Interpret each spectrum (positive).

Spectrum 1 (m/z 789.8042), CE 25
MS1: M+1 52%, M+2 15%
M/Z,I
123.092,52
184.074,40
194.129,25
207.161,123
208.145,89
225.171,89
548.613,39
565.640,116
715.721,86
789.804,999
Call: Fragments with one fitting formula: 123.092 C7H11N2+. No formula scored well. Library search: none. RT = 13.7 min

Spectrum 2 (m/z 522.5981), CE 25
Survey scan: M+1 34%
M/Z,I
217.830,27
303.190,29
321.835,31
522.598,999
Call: Tentative composition C36H76N+. RT = 13.8 min

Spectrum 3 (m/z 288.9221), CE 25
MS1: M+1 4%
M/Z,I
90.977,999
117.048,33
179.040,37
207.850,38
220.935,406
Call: Reads as inorganic or metal-containing ion. RT = 13.8 min

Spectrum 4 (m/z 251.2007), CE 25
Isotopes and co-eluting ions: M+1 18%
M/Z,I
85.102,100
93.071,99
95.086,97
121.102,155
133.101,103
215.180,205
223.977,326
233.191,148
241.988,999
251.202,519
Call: Composition C16H27O2+; not identified further. RT = 13.8 min

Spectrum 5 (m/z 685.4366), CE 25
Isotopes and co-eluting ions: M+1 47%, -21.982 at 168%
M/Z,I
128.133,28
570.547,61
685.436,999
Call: Composition C42H63NaO4P+; not identified further. Another ion of the same compound would help confirm this. RT = 13.8 min

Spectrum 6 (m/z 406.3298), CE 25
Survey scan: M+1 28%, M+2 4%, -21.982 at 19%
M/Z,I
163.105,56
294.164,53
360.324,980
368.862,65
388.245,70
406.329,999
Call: Tentative composition C23H45NNaO3+. This scan alone may not settle the call. RT = 13.9 min.
Chance of each structure for C23H45NO3 [M+Na]+: Serinolamide A, CCCCCCCCCCCCCC=CCCC(=O)N(C)C(CO)COC, p=21% | 11-(dodecanoylamino)undecanoic acid, CCCCCCCCCCCC(=O)NCCCCCCCCCCC(=O)O, p=3% | none of these, p=76%
Peak formulas, by exact mass: 406.329 C23H45NNaO3+ (precursor) | 360.324 C22H43NNaO+ (loss of CH2O2)

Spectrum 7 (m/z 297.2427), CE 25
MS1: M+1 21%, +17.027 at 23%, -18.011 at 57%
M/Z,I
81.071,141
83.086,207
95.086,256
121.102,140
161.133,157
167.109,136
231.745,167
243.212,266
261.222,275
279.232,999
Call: Composition C18H33O3+; not identified further. RT = 13.8 min

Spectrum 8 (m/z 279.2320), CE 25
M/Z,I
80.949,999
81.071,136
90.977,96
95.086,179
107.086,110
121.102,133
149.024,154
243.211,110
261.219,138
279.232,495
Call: Composition C18H31O2+; not identified further. The spectrum may be mixed. RT = 13.7 min

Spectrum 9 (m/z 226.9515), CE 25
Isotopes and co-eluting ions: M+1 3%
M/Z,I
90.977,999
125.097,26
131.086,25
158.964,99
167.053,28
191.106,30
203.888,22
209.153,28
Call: Likely salt cluster ion: C3HO4F3Na3+. RT = 13.8 min

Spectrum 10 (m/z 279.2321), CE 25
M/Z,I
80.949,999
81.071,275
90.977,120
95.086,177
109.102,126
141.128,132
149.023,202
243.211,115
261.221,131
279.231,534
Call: Fragments with one fitting formula: 109.102 C8H13+, 95.086 C7H11+, 81.071 C6H9+. No formula scored well. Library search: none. The spectrum may be mixed. RT = 13.8 min

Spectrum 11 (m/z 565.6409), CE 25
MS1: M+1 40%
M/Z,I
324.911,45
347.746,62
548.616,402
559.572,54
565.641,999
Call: Tentative composition C38H81N2+. This scan alone may not settle the call. RT = 13.7 min.
Peak formulas, by exact mass: 565.641 C38H81N2+ (precursor) | 548.616 C38H78N+ (loss of NH3)

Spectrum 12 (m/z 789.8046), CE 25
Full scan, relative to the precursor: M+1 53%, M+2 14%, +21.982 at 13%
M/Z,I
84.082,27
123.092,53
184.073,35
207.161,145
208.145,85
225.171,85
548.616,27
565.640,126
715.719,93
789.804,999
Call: Fragments with one fitting formula: 123.092 C7H11N2+, 84.082 C5H10N+. No formula scored well. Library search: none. RT = 13.9 min

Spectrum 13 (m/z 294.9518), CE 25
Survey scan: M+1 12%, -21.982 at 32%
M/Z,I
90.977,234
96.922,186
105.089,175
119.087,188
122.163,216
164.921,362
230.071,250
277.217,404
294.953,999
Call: Reads as inorganic or metal-containing ion. This scan alone may not settle the call. RT = 13.7 min

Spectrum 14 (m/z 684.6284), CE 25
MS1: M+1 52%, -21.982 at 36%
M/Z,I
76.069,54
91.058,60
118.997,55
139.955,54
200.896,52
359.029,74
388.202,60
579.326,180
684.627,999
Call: Tentative composition C43H83NNaO3+. Another ion of the same compound would help confirm this. RT = 13.7 min

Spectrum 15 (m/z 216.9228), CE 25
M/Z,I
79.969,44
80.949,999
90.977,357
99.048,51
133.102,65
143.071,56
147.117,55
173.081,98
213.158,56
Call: Likely salt cluster ion: C2H2O4ClNa4+. RT = 13.7 min

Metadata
Organism: Homo sapiens
Acquired on: Thermo Q Exactive Orbitrap
Material: renal cancer cells
Genotype: STBD1 knockdown (shSTBD1)
Medium: DMEM with 10% fetal bovine serum
Strain: RCC4
Extract: methanol-chloroform lipid extraction
Method: positive ion mode
Dataset: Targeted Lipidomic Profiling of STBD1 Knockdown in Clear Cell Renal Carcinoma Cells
